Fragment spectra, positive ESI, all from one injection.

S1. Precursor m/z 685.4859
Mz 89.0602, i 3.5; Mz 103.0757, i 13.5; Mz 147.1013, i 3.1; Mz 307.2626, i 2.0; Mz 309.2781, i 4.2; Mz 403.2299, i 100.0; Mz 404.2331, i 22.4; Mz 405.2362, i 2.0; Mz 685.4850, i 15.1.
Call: No annotation. Observed at 9.3 min.

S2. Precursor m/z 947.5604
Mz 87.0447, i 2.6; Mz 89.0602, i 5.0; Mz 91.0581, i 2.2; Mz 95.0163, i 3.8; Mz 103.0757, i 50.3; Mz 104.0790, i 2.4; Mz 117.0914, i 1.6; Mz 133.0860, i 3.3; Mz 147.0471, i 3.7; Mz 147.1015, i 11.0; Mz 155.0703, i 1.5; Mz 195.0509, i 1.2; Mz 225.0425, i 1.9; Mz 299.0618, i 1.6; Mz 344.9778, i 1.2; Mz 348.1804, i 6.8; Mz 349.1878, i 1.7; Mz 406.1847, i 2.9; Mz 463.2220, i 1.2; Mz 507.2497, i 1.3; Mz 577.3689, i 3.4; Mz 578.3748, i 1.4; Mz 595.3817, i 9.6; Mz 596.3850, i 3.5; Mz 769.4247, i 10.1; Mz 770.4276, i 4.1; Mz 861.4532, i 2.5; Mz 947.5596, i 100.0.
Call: Fragments with one fitting formula: 89.0602 C4H9O2+, 87.0447 C4H7O2+. Observed at 8.9 min.

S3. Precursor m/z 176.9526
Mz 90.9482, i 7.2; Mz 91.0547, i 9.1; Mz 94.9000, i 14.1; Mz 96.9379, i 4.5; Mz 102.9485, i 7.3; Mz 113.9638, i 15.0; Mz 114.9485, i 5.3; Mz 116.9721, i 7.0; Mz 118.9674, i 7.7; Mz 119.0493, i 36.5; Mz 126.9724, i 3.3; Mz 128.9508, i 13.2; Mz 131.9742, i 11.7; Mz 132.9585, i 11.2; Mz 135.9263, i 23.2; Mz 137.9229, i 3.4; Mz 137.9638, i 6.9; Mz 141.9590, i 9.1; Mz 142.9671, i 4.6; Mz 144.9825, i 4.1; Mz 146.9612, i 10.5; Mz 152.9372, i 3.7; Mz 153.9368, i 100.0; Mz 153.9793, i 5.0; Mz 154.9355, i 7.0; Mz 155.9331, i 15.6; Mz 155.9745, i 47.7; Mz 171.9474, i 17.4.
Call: Likely inorganic or metal-containing ion. Estimated probability 0.80. Observed at 10.9 min.

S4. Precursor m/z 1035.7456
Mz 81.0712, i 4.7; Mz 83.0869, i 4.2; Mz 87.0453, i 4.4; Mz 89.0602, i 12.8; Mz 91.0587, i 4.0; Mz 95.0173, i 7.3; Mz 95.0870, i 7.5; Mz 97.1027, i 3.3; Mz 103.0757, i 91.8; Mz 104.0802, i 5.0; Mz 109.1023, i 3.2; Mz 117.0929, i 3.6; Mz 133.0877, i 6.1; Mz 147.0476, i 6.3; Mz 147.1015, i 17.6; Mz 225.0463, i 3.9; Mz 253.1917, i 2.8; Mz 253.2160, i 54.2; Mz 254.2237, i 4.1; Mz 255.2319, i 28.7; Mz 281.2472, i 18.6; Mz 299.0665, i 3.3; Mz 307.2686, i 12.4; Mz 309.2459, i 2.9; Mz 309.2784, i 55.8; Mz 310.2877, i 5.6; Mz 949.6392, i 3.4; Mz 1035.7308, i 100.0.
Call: Fragments with one fitting formula: 95.0870 C7H11+, 89.0602 C4H9O2+, 81.0712 C6H9+. Observed at 10.5 min.

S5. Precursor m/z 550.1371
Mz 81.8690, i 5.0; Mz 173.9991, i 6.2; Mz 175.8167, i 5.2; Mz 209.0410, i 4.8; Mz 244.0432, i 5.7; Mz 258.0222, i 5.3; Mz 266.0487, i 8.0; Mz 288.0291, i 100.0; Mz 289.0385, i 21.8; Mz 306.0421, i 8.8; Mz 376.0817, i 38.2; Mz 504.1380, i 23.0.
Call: Formula candidates: C25H28NO11S+ 0.17. Observed at 11.5 min.

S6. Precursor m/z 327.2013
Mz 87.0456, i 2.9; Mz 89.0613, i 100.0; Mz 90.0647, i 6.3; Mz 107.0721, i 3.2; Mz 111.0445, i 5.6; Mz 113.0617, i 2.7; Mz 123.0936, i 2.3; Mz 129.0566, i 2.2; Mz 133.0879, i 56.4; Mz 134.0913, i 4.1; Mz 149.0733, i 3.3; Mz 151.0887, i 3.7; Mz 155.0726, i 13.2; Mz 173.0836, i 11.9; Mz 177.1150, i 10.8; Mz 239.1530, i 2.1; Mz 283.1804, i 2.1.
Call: Likely heptaethylene glycol, OCCOCCOCCOCCOCCOCCOCCO (C14H30O8, [M+H]+). Estimated probability 0.82. Observed at 4.6 min.
Chance of each structure for C14H30O8 [M+H]+: 82% heptaethylene glycol, OCCOCCOCCOCCOCCOCCOCCO | 18% other
Peaks: m/z 89.0613 C4H9O2+ (piece *CCOCCO) | m/z 111.0445 C6H7O2+

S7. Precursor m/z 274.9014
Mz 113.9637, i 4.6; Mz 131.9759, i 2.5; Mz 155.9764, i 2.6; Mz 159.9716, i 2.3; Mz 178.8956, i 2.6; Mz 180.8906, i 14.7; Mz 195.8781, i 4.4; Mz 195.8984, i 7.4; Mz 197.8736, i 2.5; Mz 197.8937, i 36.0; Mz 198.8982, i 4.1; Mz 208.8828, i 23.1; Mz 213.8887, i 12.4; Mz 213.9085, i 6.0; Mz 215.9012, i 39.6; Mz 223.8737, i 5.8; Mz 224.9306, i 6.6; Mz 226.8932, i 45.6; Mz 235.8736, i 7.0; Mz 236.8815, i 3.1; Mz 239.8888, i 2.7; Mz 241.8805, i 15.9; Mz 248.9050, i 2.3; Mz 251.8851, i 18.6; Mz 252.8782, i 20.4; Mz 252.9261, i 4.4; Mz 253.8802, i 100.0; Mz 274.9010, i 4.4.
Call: Likely inorganic or metal-containing ion. Estimated probability 0.80. Observed at 11.3 min.

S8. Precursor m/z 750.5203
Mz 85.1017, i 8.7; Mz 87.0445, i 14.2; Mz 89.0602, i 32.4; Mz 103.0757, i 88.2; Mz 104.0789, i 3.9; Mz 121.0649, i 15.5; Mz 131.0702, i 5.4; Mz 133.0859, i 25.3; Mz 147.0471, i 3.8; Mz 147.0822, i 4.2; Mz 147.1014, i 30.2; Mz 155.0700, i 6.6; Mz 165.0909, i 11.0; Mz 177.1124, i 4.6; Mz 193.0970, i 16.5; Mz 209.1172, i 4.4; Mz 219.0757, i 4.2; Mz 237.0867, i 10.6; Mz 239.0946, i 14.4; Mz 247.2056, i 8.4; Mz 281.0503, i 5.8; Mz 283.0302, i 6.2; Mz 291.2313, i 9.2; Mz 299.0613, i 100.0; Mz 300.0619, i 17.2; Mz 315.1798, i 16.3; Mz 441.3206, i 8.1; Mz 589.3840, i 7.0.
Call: Fragments with one fitting formula: 89.0602 C4H9O2+, 87.0445 C4H7O2+, 85.1017 C6H13+. Often a marker: 89.0602 (polyethylene glycol unit); isomers are possible. Observed at 7.7 min.

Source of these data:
Source: Homo sapiens
Mass spectrometer: Q Exactive
Study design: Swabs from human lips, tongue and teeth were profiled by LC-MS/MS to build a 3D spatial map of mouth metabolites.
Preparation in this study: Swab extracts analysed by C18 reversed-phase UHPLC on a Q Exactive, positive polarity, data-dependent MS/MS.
Method: C18 RP-UHPLC, Q Exactive, positive mode
Material: mouth swab
Project: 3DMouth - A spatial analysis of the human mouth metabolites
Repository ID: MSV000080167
